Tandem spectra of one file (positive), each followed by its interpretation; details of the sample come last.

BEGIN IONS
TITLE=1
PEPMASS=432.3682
107.0856 108 C8H11+
119.0856 999 C9H11+
135.0805 336 C9H11O+
309.2786 539
END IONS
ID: C24H50NO5+; most likely C24H46O5 as [M+NH4]+. No structure assigned. Class: Fatty Acyls. Estimated probability 0.88. It comes off at 409 s.
Structure candidates for C24H46O5 [M+NH4]+, most likely first: 0.50 2-[2-(2-hydroxyethoxy)ethoxy]ethyl (Z)-octadec-9-enoate, CCCCCCCCC=CCCCCCCCC(=O)OCCOCCOCCO; 0.50 not listed

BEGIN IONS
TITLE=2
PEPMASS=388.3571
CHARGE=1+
94.0651 294 C6H8N+
136.1120 45 C9H14N+
304.2630 999 C20H34NO+
346.3105 674 C23H40NO+
388.3571 285 C26H46NO+ precursor
END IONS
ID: Tentatively N-[2,6-di(propan-2-yl)phenyl]tetradecanamide, CCCCCCCCCCCCCC(=O)Nc1c(C(C)C)cccc1C(C)C or a related isomer (C26H45NO, [M+H]+). Class: Benzene and substituted derivatives. Estimated probability 0.51. It comes off at 430 s.
Structure candidates for C26H45NO [M+H]+, most likely first: 0.51 N-[2,6-di(propan-2-yl)phenyl]tetradecanamide, CCCCCCCCCCCCCC(=O)Nc1c(C(C)C)cccc1C(C)C; 0.49 not listed

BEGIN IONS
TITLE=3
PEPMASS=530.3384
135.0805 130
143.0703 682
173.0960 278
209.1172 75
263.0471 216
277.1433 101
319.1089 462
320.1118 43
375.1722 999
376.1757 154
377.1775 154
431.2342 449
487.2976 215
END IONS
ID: By mass alone: 143.0703 C7H11O3+, 135.0805 C9H11O+. It comes off at 368 s.

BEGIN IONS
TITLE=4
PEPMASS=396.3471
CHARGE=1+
86.0965 999 C5H12N+
100.0757 75 C5H10NO+
132.1020 831 C6H14NO2+
284.1771 59
340.2400 181
END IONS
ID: C24H46NO3+; most likely C24H45NO3 as [M+H]+. No structure assigned. Class: Carboxylic acids and derivatives. Estimated probability 0.95. It comes off at 404 s.

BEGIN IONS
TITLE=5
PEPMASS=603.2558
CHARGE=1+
143.0703 809 C7H11O3+
173.0961 334 C12H13O+
191.1068 40 C12H15O2+
259.1329 55 C16H19O3+
277.1436 62 C16H21O4+
603.2558 999 C33H40NaO9+ precursor
END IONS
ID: [M+Na]+ of C33H40O9, probably C=C(C)C(=O)OCC(O)COc1ccc(C(C)(C)c2ccc(OCC(COC(=O)C(=C)C)OC(=O)C(=C)C)cc2)cc1. Estimated probability 0.72. It comes off at 361 s.
Structure candidates for C33H40O9 [M+Na]+, most likely first: 0.72 C=C(C)C(=O)OCC(O)COc1ccc(C(C)(C)c2ccc(OCC(COC(=O)C(=C)C)OC(=O)C(=C)C)cc2)cc1; 0.28 not listed

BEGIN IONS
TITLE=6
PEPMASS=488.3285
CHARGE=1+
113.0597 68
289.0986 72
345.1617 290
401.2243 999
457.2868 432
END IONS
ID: Candidate ion formulas, none certain: C29H47NO3P+, score 0.23. Precursor loses CH5N to 457.2868. By mass alone: 113.0597 C6H9O2+. It comes off at 418 s.

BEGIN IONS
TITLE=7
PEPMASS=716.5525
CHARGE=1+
87.0442 89 C4H7O2+
89.0598 999 C4H9O2+
131.0701 47 C6H11O3+
133.0859 748 C6H13O3+
177.1121 183 C8H17O4+
503.3056 117 C22H47O12+
575.5047 139
END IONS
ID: C36H78NO12+; most likely C36H74O12 as [M+NH4]+. No structure assigned. Class: Organooxygen compounds. Estimated probability 0.76. It comes off at 373 s.
Structure candidates for C36H74O12 [M+NH4]+, most likely first: 0.46 CCCCCCCCCCCCCCOCCOCCOCCOCCOCCOCCOCCOCCOCCOCCOCCO; 0.54 not listed

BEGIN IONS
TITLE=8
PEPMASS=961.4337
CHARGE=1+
251.0466 227
263.0465 248
307.1088 275 C21H16NaO+
319.1089 503 C22H16NaO+
363.1722 498 C25H24NaO+
375.1720 999 C26H24NaO+
419.2343 214 C29H32NaO+
431.2335 396 C30H32NaO+
475.2966 53 C33H40NaO+
487.2961 132 C34H40NaO+
961.4330 715 C54H66NaO14+ precursor
END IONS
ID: C54H66NaO14+; most likely C54H66O14 as [M+Na]+. No structure assigned. Class: Benzene and substituted derivatives. Another ion of the same compound would help confirm this. Estimated probability 0.74. It comes off at 374 s.

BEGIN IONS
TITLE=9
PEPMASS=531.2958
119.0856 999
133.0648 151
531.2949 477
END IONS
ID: Candidate ion formulas, none certain: C30H43O8+, score 0.78; C31H39N4O4+, score 0.12. Under C30H43O8+: fragments: 133.0648 C9H9O+, 119.0856 C9H11+. It comes off at 395 s.

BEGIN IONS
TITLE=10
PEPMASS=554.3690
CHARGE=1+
83.0857 999 C6H11+
87.0441 290 C4H7O2+
89.0597 663
119.0854 167 C9H11+
123.1172 126 C9H15+
127.0757 268 C7H11O2+
133.0862 594
169.1227 254 C10H17O2+
323.1861 270 C18H27O5+
414.2968 941
420.1862 208
509.2773 261
513.2758 758
END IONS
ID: Ion formula probably C30H52NO8+. This scan alone may not settle the call. Estimated probability 0.79. It comes off at 395 s.

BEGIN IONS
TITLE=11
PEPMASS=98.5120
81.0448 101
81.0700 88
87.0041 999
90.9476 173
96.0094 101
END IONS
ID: No annotation. It comes off at 587 s.

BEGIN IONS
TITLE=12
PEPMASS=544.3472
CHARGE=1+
83.0856 999 C6H11+
87.0441 422 C4H7O2+
101.0961 341 C6H13O+
119.0854 60 C9H11+
169.1224 312 C10H17O2+
187.1329 325 C10H19O3+
255.1590 468 C14H23O4+
273.1697 48 C14H25O5+
END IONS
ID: C28H50NO9+; most likely C28H46O9 as [M+NH4]+. No structure assigned. Class: Carboxylic acids and derivatives. Estimated probability 0.78. It comes off at 385 s.

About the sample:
Organism or sample type: Homo sapiens
Instrument: Q Exactive
This injection: method: C18 reverse phase, ESI positive, Q Exactive; clinical group: no disease reported; material: tooth powder; extract: methanol-water (1:1)
Data set: phase2 1000 teeth
